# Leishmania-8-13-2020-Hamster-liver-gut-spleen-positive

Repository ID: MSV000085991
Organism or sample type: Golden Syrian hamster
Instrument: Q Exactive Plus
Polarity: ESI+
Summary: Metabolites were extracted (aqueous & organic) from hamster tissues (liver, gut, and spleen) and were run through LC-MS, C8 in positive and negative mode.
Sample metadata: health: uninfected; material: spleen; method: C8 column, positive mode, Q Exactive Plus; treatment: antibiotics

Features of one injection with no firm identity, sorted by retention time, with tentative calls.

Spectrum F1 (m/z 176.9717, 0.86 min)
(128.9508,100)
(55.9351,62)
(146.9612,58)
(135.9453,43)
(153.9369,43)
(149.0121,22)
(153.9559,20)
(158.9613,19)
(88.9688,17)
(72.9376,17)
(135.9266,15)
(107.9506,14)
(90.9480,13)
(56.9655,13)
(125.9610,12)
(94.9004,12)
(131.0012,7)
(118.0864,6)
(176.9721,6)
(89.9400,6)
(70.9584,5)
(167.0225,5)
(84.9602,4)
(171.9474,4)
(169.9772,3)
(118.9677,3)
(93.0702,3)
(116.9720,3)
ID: Reads as inorganic or metal-containing ion. (p = 0.80)

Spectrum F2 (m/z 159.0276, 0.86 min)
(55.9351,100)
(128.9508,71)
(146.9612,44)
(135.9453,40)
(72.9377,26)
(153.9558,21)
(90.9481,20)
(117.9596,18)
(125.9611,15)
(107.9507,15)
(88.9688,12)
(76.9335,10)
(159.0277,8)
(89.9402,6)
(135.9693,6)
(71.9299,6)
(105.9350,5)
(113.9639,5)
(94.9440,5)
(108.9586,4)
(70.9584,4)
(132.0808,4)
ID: Reads as inorganic or metal-containing ion. (p = 0.80)

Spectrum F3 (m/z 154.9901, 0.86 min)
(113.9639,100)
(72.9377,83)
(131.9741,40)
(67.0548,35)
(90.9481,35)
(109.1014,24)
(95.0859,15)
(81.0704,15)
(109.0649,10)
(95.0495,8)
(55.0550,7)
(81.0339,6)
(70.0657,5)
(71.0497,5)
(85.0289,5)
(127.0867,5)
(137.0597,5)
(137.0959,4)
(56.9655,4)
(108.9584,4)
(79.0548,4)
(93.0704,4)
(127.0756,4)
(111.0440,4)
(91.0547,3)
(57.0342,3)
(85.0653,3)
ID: Reads as iron adduct ion (FeC4H7N2O+). (p = 0.95)

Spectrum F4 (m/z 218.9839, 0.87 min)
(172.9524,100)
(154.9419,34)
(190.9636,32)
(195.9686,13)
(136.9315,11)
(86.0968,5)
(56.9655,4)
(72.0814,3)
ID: Reads as inorganic or metal-containing ion. (p = 0.80)

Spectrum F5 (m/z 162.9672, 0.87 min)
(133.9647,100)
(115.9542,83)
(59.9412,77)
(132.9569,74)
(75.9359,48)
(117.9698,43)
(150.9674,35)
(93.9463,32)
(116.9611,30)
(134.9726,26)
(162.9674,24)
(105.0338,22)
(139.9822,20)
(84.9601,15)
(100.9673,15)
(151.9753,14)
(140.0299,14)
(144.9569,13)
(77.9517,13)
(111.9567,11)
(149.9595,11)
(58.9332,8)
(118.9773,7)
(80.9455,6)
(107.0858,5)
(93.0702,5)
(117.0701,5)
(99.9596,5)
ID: Reads as inorganic or metal-containing ion. (p = 0.80)

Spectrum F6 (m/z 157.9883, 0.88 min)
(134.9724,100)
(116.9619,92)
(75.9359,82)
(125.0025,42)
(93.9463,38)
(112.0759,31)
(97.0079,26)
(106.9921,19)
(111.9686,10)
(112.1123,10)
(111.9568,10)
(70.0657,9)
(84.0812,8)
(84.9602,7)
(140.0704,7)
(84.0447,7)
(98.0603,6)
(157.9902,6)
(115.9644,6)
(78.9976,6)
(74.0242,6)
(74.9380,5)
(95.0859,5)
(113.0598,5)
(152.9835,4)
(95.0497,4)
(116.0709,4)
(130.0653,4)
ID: Formula: undetermined. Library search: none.

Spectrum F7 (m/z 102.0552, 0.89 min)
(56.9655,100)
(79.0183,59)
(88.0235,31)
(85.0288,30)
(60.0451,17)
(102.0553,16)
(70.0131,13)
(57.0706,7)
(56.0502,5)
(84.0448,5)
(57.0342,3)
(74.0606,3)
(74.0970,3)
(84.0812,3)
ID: Best ion formula, uncertain: C4H8NO2+. Some main peaks are unassigned, so the spectrum may be mixed.

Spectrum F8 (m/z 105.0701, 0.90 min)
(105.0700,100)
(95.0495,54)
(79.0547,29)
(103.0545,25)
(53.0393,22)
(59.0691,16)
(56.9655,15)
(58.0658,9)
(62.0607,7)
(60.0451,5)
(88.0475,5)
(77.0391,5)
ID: Composition C8H9+; not identified further.

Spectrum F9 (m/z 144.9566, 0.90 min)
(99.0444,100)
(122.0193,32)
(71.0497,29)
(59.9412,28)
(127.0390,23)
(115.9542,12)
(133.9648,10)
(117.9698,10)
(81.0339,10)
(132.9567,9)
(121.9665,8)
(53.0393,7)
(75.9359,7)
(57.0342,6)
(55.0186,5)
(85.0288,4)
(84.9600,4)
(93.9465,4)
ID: Formula: undetermined. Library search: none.

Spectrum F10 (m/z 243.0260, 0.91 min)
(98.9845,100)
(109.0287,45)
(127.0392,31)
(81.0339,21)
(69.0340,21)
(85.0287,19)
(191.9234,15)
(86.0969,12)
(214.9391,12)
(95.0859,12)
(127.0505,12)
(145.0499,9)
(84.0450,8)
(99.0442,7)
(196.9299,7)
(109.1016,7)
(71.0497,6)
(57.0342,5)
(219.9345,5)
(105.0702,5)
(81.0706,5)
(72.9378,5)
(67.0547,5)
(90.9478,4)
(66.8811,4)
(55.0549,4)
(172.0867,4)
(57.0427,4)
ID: By mass alone: 109.0287 C6H5O2+, 99.0442 C5H7O2+, 85.0287 C4H5O2+, 84.0450 C4H6NO+, 81.0339 C5H5O+, 71.0497 C4H7O+, 69.0340 C4H5O+, 57.0342 C3H5O+. Formula: undetermined. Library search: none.

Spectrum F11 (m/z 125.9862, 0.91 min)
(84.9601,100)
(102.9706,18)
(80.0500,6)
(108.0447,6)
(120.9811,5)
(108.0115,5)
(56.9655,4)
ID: Reads as calcium adduct ion (CaC3H4NO2+). (p = 0.65)

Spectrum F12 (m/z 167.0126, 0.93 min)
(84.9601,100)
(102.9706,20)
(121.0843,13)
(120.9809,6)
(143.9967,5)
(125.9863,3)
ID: Reads as inorganic or metal-containing ion. (p = 0.80)

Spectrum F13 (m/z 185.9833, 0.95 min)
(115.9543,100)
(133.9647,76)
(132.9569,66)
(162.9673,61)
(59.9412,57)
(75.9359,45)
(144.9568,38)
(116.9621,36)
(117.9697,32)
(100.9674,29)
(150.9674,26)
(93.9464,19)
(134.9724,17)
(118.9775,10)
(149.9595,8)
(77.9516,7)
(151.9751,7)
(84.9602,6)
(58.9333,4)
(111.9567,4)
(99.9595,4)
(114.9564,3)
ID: Reads as inorganic or metal-containing ion. (p = 0.80)

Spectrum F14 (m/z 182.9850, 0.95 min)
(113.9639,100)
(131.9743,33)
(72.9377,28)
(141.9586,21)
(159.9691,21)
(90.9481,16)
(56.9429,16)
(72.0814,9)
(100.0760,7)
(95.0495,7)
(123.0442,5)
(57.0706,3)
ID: Reads as inorganic or metal-containing ion. (p = 0.80)

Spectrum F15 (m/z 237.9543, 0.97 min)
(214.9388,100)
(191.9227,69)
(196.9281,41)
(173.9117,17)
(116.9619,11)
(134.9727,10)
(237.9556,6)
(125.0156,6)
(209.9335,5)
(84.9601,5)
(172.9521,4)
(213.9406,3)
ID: Reads as inorganic or metal-containing ion. (p = 0.80)

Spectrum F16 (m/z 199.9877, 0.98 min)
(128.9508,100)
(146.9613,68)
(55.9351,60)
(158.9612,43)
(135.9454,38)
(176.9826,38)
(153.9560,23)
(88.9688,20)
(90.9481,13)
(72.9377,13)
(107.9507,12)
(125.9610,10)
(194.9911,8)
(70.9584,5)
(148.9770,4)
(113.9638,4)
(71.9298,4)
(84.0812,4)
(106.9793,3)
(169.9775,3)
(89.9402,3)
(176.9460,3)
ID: Reads as inorganic or metal-containing ion. (p = 0.80)

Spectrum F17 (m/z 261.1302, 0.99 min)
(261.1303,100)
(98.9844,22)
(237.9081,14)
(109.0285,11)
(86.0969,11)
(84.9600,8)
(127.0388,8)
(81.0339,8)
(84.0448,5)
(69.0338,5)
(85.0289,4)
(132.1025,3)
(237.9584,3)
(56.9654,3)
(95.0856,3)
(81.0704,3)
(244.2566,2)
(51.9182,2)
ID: By mass alone: 95.0856 C7H11+, 81.0704 C6H9+, 81.0339 C5H5O+, 69.0338 C4H5O+. Formula: undetermined. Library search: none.

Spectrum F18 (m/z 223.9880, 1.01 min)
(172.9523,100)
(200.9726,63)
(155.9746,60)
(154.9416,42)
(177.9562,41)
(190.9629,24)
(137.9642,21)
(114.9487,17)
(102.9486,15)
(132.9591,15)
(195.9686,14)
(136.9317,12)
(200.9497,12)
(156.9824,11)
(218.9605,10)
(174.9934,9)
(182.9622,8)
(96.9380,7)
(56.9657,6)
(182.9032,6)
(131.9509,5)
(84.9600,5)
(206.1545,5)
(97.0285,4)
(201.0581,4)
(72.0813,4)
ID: Reads as inorganic or metal-containing ion. (p = 0.80)

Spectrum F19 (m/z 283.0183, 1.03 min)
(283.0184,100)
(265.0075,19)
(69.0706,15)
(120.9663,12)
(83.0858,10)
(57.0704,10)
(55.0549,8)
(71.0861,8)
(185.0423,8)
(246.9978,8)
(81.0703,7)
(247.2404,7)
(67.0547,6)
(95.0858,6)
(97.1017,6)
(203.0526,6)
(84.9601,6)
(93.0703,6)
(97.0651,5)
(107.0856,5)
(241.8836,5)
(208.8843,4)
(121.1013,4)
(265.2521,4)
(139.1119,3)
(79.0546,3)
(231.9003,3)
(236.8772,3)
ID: Ion C6H13NaO9P+, likely [M+Na]+ of C6H13O9P; structure open.
